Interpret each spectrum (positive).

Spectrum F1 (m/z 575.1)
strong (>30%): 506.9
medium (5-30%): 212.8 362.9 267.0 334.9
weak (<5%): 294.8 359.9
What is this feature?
Reads as inorganic or metal-containing ion. Confidence 0.65. RT 673 s.

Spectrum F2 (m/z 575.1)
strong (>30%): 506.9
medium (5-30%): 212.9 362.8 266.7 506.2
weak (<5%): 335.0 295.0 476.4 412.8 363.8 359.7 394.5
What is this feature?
Reads as inorganic or metal-containing ion. Confidence 0.65. RT 783 s.

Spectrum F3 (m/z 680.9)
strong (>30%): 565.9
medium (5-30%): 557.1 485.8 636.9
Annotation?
Reads as inorganic or metal-containing ion. Confidence 0.65. RT 608 s.

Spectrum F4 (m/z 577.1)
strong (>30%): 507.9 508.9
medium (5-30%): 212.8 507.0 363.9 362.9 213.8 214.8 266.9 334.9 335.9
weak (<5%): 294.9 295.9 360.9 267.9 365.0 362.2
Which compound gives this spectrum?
Reads as inorganic or metal-containing ion. Confidence 0.65. RT 672 s.

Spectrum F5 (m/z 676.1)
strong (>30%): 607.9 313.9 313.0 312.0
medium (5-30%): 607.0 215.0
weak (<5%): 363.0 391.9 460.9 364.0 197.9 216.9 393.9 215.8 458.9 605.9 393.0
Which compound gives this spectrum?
Reads as inorganic or metal-containing ion. Confidence 0.65. RT 701 s.

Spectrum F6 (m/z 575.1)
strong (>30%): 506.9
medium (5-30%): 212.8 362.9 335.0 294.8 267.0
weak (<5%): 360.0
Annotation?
Reads as inorganic or metal-containing ion. Confidence 0.65. RT 677 s.

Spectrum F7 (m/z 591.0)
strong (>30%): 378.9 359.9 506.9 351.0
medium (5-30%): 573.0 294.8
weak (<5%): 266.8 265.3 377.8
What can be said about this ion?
Reads as inorganic or metal-containing ion. Confidence 0.65. RT 659 s.

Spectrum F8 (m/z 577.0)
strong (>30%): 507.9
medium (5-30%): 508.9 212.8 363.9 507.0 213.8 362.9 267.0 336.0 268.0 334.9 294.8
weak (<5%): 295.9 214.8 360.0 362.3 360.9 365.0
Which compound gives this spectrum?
Reads as inorganic or metal-containing ion. Confidence 0.65. RT 678 s.

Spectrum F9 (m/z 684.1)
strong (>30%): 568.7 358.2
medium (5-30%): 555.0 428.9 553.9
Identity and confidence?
Reads as inorganic or metal-containing ion. Confidence 0.65. RT 605 s.

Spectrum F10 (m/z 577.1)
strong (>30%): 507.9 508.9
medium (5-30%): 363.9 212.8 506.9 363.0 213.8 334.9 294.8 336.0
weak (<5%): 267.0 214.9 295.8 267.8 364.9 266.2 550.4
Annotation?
Reads as inorganic or metal-containing ion. Confidence 0.65. RT 690 s.

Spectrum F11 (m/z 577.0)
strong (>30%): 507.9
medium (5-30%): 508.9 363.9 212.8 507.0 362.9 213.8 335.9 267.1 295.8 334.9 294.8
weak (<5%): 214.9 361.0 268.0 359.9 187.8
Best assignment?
Reads as inorganic or metal-containing ion. Confidence 0.65. RT 682 s.

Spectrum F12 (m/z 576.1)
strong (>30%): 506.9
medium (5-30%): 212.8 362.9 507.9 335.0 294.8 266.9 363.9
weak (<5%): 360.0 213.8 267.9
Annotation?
Reads as inorganic or metal-containing ion. Confidence 0.65. RT 686 s.

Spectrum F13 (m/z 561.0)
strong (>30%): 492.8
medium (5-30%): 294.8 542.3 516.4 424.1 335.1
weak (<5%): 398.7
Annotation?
Reads as inorganic or metal-containing ion. Confidence 0.65. RT 636 s.

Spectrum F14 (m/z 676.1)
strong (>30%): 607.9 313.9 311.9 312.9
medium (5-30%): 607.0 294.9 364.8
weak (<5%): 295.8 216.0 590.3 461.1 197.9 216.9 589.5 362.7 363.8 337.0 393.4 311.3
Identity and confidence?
Reads as inorganic or metal-containing ion. Confidence 0.65. RT 697 s.

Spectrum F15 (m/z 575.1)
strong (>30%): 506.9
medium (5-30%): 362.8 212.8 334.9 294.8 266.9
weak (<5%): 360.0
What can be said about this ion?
Reads as inorganic or metal-containing ion. Confidence 0.65. RT 685 s.

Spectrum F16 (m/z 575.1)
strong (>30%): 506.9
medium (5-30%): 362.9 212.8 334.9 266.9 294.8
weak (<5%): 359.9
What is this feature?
Reads as inorganic or metal-containing ion. Confidence 0.65. RT 681 s.

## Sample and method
Organism or sample type: Microcystis aeruginosa
Instrument: LCQ Classic
Project: Microcystis aeruginosa
Repository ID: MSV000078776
